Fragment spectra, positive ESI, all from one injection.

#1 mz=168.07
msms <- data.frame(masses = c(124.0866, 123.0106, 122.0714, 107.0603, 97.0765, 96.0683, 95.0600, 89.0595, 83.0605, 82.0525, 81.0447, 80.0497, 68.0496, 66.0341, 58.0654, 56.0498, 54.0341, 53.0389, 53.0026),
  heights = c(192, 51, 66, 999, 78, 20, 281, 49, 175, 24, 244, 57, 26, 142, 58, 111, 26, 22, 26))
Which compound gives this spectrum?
By mass alone: 107.0603 C6H7N2+, 95.0600 C5H7N2+, 58.0654 C3H8N+. Formula: undetermined. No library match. It comes off at 497 s.

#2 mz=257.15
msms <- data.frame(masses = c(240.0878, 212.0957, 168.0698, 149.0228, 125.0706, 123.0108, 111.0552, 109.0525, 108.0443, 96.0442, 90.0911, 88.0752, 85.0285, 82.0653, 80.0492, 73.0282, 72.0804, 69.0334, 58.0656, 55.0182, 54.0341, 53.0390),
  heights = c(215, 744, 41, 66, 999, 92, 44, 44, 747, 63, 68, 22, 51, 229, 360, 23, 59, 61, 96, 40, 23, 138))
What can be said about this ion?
By mass alone: 125.0706 C6H9N2O+, 108.0443 C6H6NO+, 96.0442 C5H6NO+, 90.0911 C4H12NO+, 85.0285 C4H5O2+, 82.0653 C5H8N+, 80.0492 C5H6N+, 72.0804 C4H10N+, 69.0334 C4H5O+. Formula: undetermined. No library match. It comes off at 494 s.

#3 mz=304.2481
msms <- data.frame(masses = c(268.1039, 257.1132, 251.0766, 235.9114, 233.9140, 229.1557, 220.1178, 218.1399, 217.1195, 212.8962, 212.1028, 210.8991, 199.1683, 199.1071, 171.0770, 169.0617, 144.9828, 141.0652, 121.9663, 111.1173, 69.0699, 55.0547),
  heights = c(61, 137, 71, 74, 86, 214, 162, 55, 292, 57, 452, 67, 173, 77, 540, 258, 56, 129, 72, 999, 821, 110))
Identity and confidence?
By mass alone: 69.0699 C5H9+, 55.0547 C4H7+. Formula: undetermined. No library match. It comes off at 496 s.

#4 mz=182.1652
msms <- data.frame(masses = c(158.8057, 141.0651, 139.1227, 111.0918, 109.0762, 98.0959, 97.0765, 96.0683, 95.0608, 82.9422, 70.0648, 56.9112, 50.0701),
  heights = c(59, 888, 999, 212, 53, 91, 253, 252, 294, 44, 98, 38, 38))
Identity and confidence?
By mass alone: 139.1227 C8H15N2+, 111.0918 C6H11N2+, 109.0762 C6H9N2+, 98.0959 C6H12N+, 97.0765 C5H9N2+, 70.0648 C4H8N+. Formula: undetermined. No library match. It comes off at 496 s.

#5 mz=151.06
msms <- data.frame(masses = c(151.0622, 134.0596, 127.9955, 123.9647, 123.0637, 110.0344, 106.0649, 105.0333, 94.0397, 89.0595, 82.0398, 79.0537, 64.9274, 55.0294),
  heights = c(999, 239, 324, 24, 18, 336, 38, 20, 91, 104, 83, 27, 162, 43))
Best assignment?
By mass alone: 110.0344 C4H4N3O+, 94.0397 C4H4N3+, 89.0595 C4H9O2+, 82.0398 C3H4N3+, 55.0294 C2H3N2+. Formula: undetermined. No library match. It comes off at 495 s.

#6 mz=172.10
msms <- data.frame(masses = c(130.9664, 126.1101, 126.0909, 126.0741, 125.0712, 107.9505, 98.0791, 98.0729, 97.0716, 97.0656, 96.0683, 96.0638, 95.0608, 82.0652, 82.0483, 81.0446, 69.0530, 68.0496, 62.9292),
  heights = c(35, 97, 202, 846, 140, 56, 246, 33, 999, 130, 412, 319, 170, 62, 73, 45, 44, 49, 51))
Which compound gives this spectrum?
Formula: undetermined. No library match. It comes off at 494 s.

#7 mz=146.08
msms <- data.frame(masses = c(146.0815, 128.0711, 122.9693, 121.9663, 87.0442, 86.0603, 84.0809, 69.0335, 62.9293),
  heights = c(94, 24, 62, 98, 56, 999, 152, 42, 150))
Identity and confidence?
By mass alone: 87.0442 C4H7O2+, 86.0603 C4H8NO+, 84.0809 C5H10N+. Formula: undetermined. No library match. It comes off at 494 s.

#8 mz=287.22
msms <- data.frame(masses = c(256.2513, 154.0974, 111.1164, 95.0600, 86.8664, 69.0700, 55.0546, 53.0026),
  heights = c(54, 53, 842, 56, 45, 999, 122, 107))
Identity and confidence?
By mass alone: 154.0974 C7H12N3O+, 111.1164 C8H15+, 95.0600 C5H7N2+, 69.0700 C5H9+, 55.0546 C4H7+. Formula: undetermined. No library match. It comes off at 496 s.

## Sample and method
Organism: Homo sapiens
Acquired on: Q Exactive
Clinical group: resistant hypertension patients
Smoking: ExSmoker
Material: urine
Method: pHILIC, Q Exactive, positive mode MS/MS
Extract: chloroform/methanol/water (1:3:1)
Dataset: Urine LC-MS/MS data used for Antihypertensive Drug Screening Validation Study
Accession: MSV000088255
